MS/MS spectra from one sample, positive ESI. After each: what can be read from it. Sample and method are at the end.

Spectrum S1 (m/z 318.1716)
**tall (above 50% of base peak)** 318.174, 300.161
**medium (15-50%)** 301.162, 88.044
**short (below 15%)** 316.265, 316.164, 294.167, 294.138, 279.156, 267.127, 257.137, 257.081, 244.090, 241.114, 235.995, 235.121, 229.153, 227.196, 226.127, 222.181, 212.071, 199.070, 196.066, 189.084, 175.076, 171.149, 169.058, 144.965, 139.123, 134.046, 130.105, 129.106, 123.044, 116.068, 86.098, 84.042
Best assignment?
Neutral losses: H2O to 300.161. Low-mass fragments fit 139.123 C8H15N2+. Formula: undetermined. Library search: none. RT 1.9 min.

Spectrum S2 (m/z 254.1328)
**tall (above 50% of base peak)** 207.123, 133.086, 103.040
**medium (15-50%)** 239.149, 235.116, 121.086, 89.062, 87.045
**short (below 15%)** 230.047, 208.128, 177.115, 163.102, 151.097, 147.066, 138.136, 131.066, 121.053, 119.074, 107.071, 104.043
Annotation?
Reads as magnesium adduct ion (MgC8H21N3O3Na+). RT 1.8 min.

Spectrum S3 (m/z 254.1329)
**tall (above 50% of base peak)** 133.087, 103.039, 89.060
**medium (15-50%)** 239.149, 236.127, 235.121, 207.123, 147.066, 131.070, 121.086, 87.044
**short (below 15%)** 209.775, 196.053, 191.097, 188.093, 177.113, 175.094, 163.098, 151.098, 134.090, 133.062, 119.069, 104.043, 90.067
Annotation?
Reads as magnesium adduct ion (MgC8H21N3O3Na+). RT 1.8 min.

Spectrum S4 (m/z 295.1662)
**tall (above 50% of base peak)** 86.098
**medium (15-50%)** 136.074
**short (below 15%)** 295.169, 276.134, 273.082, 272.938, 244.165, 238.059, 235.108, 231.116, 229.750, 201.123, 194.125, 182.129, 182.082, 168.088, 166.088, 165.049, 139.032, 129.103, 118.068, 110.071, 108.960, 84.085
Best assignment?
Ion formula C15H23N2O4+; adduct and structure open. A better scan would help confirm this. RT 1.9 min.

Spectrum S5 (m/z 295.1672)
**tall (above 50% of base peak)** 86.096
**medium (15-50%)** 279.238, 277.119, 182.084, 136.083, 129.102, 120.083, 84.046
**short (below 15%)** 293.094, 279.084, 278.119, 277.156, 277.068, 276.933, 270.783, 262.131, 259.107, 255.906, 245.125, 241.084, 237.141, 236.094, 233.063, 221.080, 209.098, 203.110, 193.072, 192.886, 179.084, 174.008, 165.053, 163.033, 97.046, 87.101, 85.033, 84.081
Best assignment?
Low-mass fragments fit 129.102 C6H13N2O+, 86.096 C5H12N+, 84.081 C5H10N+. Commonly read as 86.096 (leucine or isoleucine immonium), though other structures fit. Ranked ion formulas (unconfirmed): C12H27N2O4S+ (score 0.15, explains 39%). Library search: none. RT 1.9 min.

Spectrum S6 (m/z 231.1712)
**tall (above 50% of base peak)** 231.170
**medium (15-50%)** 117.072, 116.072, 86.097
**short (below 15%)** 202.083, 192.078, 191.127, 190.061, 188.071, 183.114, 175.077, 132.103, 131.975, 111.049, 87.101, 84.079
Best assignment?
Ion formula C11H23N2O3+; adduct and structure open. A better scan would help confirm this. RT 2.0 min.

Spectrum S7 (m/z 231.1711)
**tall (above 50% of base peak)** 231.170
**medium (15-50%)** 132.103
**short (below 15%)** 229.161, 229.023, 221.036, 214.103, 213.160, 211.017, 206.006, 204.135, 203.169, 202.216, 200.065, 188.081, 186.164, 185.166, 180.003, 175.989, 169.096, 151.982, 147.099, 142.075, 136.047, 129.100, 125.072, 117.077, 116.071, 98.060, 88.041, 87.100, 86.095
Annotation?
Ion formula C11H23N2O3+; adduct and structure open. A better scan would help confirm this. RT 2.0 min.

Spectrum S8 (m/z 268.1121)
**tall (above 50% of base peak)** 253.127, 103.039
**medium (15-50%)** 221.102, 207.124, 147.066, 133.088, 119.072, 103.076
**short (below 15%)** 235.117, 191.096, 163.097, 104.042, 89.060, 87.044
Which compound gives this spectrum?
Low-mass fragments fit 103.076 C5H11O2+, 89.060 C4H9O2+, 87.044 C4H7O2+. Formula: undetermined. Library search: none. RT 1.9 min.

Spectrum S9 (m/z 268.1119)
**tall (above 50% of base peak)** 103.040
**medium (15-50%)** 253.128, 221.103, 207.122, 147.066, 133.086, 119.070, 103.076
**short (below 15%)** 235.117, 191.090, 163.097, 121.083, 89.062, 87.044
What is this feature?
Low-mass fragments fit 103.076 C5H11O2+, 87.044 C4H7O2+. Formula: undetermined. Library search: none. RT 1.9 min.

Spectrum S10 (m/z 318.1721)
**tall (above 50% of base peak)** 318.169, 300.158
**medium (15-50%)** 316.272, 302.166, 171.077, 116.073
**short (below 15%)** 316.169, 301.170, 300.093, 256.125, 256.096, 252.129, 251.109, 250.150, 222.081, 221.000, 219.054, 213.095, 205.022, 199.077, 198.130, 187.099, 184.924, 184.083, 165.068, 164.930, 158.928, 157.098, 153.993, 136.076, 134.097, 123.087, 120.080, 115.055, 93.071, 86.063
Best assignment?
Best ion formula, uncertain: C18H24NO4+. A better scan would help confirm this. RT 1.9 min.

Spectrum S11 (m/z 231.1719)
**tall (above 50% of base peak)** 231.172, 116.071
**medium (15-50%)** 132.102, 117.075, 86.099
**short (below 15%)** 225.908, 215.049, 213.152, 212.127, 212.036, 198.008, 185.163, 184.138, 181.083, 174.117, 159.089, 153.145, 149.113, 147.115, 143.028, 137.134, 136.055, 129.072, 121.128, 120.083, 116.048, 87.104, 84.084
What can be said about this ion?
Low-mass fragments fit 132.102 C6H14NO2+, 116.071 C5H10NO2+. Formula: undetermined. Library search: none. RT 1.9 min.

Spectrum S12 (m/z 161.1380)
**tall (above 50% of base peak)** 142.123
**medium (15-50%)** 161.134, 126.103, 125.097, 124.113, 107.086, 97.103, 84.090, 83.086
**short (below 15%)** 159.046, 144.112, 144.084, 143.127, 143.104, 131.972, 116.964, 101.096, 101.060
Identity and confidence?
Formula: undetermined. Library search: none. RT 1.8 min.

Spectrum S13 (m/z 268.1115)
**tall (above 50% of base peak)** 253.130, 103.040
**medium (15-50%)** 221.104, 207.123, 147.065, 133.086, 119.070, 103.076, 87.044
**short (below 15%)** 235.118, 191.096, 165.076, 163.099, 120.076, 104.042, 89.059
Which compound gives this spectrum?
Low-mass fragments fit 87.044 C4H7O2+. Formula: undetermined. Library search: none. RT 1.8 min.

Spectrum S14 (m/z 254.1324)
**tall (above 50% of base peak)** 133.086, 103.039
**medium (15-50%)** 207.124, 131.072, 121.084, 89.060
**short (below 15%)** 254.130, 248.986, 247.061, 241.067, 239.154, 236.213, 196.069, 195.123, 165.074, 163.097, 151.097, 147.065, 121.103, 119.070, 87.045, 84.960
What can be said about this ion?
Low-mass fragments fit 119.070 C5H11O3+. Formula: undetermined. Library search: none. RT 1.8 min.

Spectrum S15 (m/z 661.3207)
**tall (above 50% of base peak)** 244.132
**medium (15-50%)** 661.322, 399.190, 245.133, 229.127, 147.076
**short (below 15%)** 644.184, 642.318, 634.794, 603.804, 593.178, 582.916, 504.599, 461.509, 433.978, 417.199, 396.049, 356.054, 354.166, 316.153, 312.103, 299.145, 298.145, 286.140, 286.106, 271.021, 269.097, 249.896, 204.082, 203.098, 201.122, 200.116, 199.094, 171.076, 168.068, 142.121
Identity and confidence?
Low-mass fragments fit 171.076 C7H11N2O3+, 147.076 C5H11N2O3+. Formula: undetermined. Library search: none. RT 1.8 min.

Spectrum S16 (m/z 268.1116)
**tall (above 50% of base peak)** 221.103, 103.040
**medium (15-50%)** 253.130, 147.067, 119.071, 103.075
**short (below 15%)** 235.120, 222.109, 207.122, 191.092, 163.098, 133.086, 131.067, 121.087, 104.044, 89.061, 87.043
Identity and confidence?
Low-mass fragments fit 103.075 C5H11O2+, 87.043 C4H7O2+. Formula: undetermined. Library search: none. RT 1.9 min.

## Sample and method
Sample origin: Homo sapiens
Acquired on: maXis impact HD
Extract: 90% ethanol-water
Method: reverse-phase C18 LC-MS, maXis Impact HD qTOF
Material: stool (fecal swab)
Study: American Gut Phase 1 - Metabolomics
Tags: human, stool, fecal, metabolome
